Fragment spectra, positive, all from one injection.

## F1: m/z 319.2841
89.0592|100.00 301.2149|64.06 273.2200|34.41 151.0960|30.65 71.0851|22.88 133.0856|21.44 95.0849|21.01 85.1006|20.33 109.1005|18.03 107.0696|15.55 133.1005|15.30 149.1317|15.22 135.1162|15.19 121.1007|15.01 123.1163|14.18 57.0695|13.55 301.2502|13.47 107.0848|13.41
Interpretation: Low-mass fragments fit 151.0960 C6H15O4+, 133.0856 C6H13O3+, 109.1005 C8H13+, 107.0848 C8H11+, 107.0696 C4H11O3+, 95.0849 C7H11+, 89.0592 C4H9O2+, 85.1006 C6H13+, 71.0851 C5H11+, 57.0695 C4H9+. Commonly read as 133.0856 (polyethylene glycol unit), 89.0592 (polyethylene glycol unit), though other structures fit. Eluted at 9.1 min.

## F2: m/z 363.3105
89.0591|100.00 133.0853|50.24 85.1006|19.46 [C6H13+] 195.1212|14.88 [C8H19O5+] 107.0693|13.48 [C4H11O3+] 71.0849|13.40 [C5H11+] 151.0954|11.71 [C6H15O4+] 298.3224|10.62 177.1105|8.26 57.0697|7.50 [C4H9+] 214.8515|5.69 315.2867|4.30 214.1395|4.15 186.9656|4.04 311.0987|3.84 220.8429|3.80 183.1916|3.79 261.9807|3.73
Interpretation: Tentatively 3,6,9,12-Tetraoxatetracosan-1-ol, CCCCCCCCCCCCOCCOCCOCCOCCO or a related isomer (C20H42O5, [M+H]+). Eluted at 9.2 min.
Possible structures for C20H42O5 [M+H]+ (probability): 3,6,9,12-Tetraoxatetracosan-1-ol, CCCCCCCCCCCCOCCOCCOCCOCCO (0.55); other (0.45)

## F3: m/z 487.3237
487.3218|100.00 [precursor] 445.2759|1.51 [C21H42NaO8+ (C3H6 lost)] 446.2779|1.10
Interpretation: Tentative composition C24H48NaO8+. Eluted at 8.8 min.

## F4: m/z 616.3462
133.0854|100.00 [C6H13O3+] 89.0592|81.05 [C4H9O2+] 85.1007|36.25 [C6H13+] 557.1610|36.01 177.1116|27.34 [C8H17O4+] 71.0852|24.58 [C5H11+] 286.0681|22.45 [C8H17NO8P+] 117.0906|18.35 [C6H13O2+] 207.0052|17.64 [C6H8O6P+] 243.0268|14.76 [C13H7O5+] 225.0159|10.38 83.0854|9.23 [C6H11+] 107.0701|9.02 [C4H11O3+] 313.2736|7.52 487.2649|6.85 [C21H44O10P+] 153.1679|5.05 87.0439|4.99 [C4H7O2+] 78.8964|4.92
Interpretation: Likely formula C27H54NO12P ([M+H]+, ion C27H55NO12P+). This scan alone may not settle the call. Eluted at 9.1 min.

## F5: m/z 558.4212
89.0591|100.00 [C4H9O2+] 133.0853|91.11 [C6H13O3+] 177.1115|21.42 [C8H17O4+] 71.0850|20.51 [C5H11+] 85.1005|20.35 [C6H13+] 107.0696|9.24 [C4H11O3+] 117.0901|9.03 [C6H13O2+] 215.2002|7.26 [C13H27O2+] 127.1473|6.40 [C9H19+] 73.0648|4.65 [C4H9O+] 57.0701|4.14 [C4H9+] 171.1746|4.04 87.0439|4.03 [C4H7O2+] 130.0862|3.81 131.0697|3.37 259.2259|3.20 221.1381|2.83
Interpretation: [M+NH4]+ of C27H56O10; best candidate, uncertain: CCCCCCCCCOCCOCCOCCOCCOCCOCCOCCOCCOCCO. Eluted at 9.1 min.
Possible structures for C27H56O10 [M+NH4]+ (probability): CCCCCCCCCOCCOCCOCCOCCOCCOCCOCCOCCOCCO (0.54); other (0.46)

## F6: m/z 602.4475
89.0591|100.00 [C4H9O2+] 133.0852|75.05 [C6H13O3+] 71.0850|22.83 [C5H11+] 177.1112|22.42 [C8H17O4+] 85.1004|11.07 [C6H13+] 117.0897|8.32 [C6H13O2+] 87.0432|8.11 [C4H7O2+] 171.1729|6.11 [C11H23O+] 107.0690|6.01 [C4H11O3+] 127.1471|6.00 [C9H19+] 57.0695|5.97 [C4H9+] 215.1999|4.09 [C13H27O2+] 558.2571|3.61 88.9298|3.46 205.1169|3.34 62.0113|3.34 569.9226|3.32 305.3113|3.19
Interpretation: [M+NH4]+ of C29H60O11; best candidate, uncertain: CCCCCCCCCOCCOCCOCCOCCOCCOCCOCCOCCOCCOCCO. Likely class: Organooxygen compounds. Eluted at 9.0 min.
Possible structures for C29H60O11 [M+NH4]+ (probability): CCCCCCCCCOCCOCCOCCOCCOCCOCCOCCOCCOCCOCCO (0.59); other (0.41)

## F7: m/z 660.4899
89.0591|100.00 [C4H9O2+] 133.0852|75.15 [C6H13O3+] 85.1006|22.27 [C6H13+] 177.1113|18.04 [C8H17O4+] 71.0850|14.97 [C5H11+] 87.0434|11.81 [C4H7O2+] 117.0903|9.55 [C6H13O2+] 107.0696|8.44 [C4H11O3+] 57.0694|6.21 [C4H9+] 73.0642|6.15 [C4H9O+] 131.0693|4.76 [C6H11O3+] 99.1160|3.92 141.1636|3.79 83.0850|2.64 130.0859|2.32 221.1379|2.13 229.2154|2.09
Interpretation: Tentatively CCCCCCCCCCOCCOCCOCCOCCOCCOCCOCCOCCOCCOCCOCCO or a related isomer (C32H66O12, [M+NH4]+). Eluted at 9.4 min.
Possible structures for C32H66O12 [M+NH4]+ (probability): CCCCCCCCCCOCCOCCOCCOCCOCCOCCOCCOCCOCCOCCOCCO (0.61); other (0.39)

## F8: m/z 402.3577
283.2621|100.00 [C18H35O2+] 284.2653|72.41 402.3559|13.68 [precursor]
Interpretation: Likely 2-hexadecanoyloxyethyl-bis(2-hydroxyethyl)-methylazanium, CCCCCCCCCCCCCCCC(=O)OCC[N+](C)(CCO)CCO or a close isomer (C23H48NO4, [M]+). Eluted at 9.3 min.
Possible structures (probability): 2-hexadecanoyloxyethyl-bis(2-hydroxyethyl)-methylazanium, CCCCCCCCCCCCCCCC(=O)OCC[N+](C)(CCO)CCO as [M]+ (0.70); 2-[2-[2-(methylamino)ethoxy]ethoxy]ethyl hexadecanoate, CCCCCCCCCCCCCCCC(=O)OCCOCCOCCNC as [M+H]+ (0.03); other (0.27)

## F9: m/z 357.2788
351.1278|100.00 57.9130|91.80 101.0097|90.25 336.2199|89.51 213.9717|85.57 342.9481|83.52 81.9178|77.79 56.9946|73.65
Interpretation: The ion is C24H37O2+. This scan alone may not settle the call. Eluted at 8.8 min.

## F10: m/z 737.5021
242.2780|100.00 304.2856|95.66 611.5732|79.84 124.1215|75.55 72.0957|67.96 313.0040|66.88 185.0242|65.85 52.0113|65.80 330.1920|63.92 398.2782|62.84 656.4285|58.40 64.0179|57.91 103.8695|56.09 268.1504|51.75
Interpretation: The ion is C36H74NaO13+. Another ion of the same compound would help confirm this. Some main peaks are unassigned, so the spectrum may be mixed. Eluted at 9.0 min.

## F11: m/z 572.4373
89.0591|100.00 [C4H9O2+] 133.0853|95.75 [C6H13O3+] 85.1007|25.24 [C6H13+] 177.1110|23.60 [C8H17O4+] 71.0850|17.53 [C5H11+] 107.0697|9.06 [C4H11O3+] 117.0902|8.94 [C6H13O2+] 99.1164|6.00 [C7H15+] 57.0702|5.32 [C4H9+] 284.3229|5.22 87.0439|5.09 [C4H7O2+] 141.1637|4.77 [C10H21+] 73.0647|4.67 [C4H9O+] 184.0737|2.71 221.1380|2.71 332.7833|2.61 131.0047|2.57 453.1478|2.56
Interpretation: Tentatively CCCCCCCCCCOCCOCCOCCOCCOCCOCCOCCOCCOCCO or a related isomer (C28H58O10, [M+NH4]+). Eluted at 9.4 min.
Possible structures for C28H58O10 [M+NH4]+ (probability): CCCCCCCCCCOCCOCCOCCOCCOCCOCCOCCOCCOCCO (0.52); CC(C)CCCCCCCOCCOCCOCCOCCOCCOCCOCCOCCOCCO (0.04); other (0.44)

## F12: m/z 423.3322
89.0591|100.00 [C4H9O2+] 133.0853|64.45 [C6H13O3+] 85.1006|20.43 [C6H13+] 71.0850|17.55 [C5H11+] 177.1114|9.43 [C8H17O4+] 57.0693|8.87 [C4H9+] 107.0696|7.32 [C4H11O3+] 405.2747|5.35 109.1003|5.04 [C8H13+] 83.0846|4.71 [C6H11+] 95.0846|4.37 [C7H11+] 139.1108|4.22 [C9H15O+] 141.1625|4.00 [C10H21+] 201.1617|3.89 111.1154|3.59 130.0853|3.42 173.1319|3.12 73.0643|2.87
Interpretation: Tentatively CCCCCCCCCCOCCOCCOCCOCCOCCOCCO or a related isomer (C22H46O7, [M+H]+). Likely class: Organooxygen compounds. Eluted at 9.5 min.
Possible structures for C22H46O7 [M+H]+ (probability): CCCCCCCCCCOCCOCCOCCOCCOCCOCCO (0.57); other (0.43)

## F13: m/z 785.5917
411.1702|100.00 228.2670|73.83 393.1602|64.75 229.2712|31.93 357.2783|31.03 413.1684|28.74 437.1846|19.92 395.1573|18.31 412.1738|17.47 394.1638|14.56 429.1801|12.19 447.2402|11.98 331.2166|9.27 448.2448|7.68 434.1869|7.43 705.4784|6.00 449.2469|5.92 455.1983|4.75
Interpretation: The ion is C48H81O8+. This scan alone may not settle the call. Some main peaks are unassigned, so the spectrum may be mixed. Eluted at 8.9 min.

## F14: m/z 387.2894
369.2773|100.00 [C25H37O2+ (H2O lost)] 88.0750|28.30 326.2753|20.14 337.2502|11.06 [C24H33O+ (CH6O2 lost)] 355.2586|7.64 89.0782|7.38 106.0848|6.19 213.1624|5.71 [C16H21+] 199.1469|5.35 [C15H19+] 109.1004|5.33 [C8H13+] 275.1996|5.28 [C18H27O2+] 227.1414|5.01 [C16H19O+] 151.1115|4.96 [C10H15O+] 319.2391|4.55 81.0691|4.36 [C6H9+] 159.1153|4.24 [C12H15+] 231.1720|3.42 137.0946|3.22
Interpretation: Tentative composition C25H39O3+. This scan alone may not settle the call. Eluted at 8.8 min.

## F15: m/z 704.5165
89.0591|100.00 [C4H9O2+] 133.0852|72.12 [C6H13O3+] 85.1005|24.28 [C6H13+] 177.1115|17.99 [C8H17O4+] 71.0850|12.87 [C5H11+] 87.0434|11.85 [C4H7O2+] 117.0903|11.02 [C6H13O2+] 57.0698|8.08 [C4H9+] 73.0643|5.61 [C4H9O+] 107.0691|5.22 [C4H11O3+] 141.1628|4.04 [C10H21+] 130.0853|3.82 131.0690|3.81 377.9001|3.68 665.5654|2.66 656.4045|2.66 149.9904|2.57 326.2147|2.46
Interpretation: Tentatively CCCCCCCCCCOCCOCCOCCOCCOCCOCCOCCOCCOCCOCCOCCOCCO or a related isomer (C34H70O13, [M+NH4]+). Likely class: Organooxygen compounds. Eluted at 9.4 min.
Possible structures for C34H70O13 [M+NH4]+ (probability): CCCCCCCCCCOCCOCCOCCOCCOCCOCCOCCOCCOCCOCCOCCOCCO (0.57); other (0.43)

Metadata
Source given for the study: environmental samples
Mass spectrometer: LTQ Orbitrap Elite
Study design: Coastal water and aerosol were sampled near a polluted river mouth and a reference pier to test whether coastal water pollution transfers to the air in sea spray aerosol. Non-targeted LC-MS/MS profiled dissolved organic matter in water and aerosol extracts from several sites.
Setting: river water (Tijuana River)
Method: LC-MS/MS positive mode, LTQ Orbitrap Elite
Material: seawater or river water
Site: Tijuana River
Extract: PPL solid-phase extraction
Latitude and longitude as deposited: 32.55 N, 117.08 W
Data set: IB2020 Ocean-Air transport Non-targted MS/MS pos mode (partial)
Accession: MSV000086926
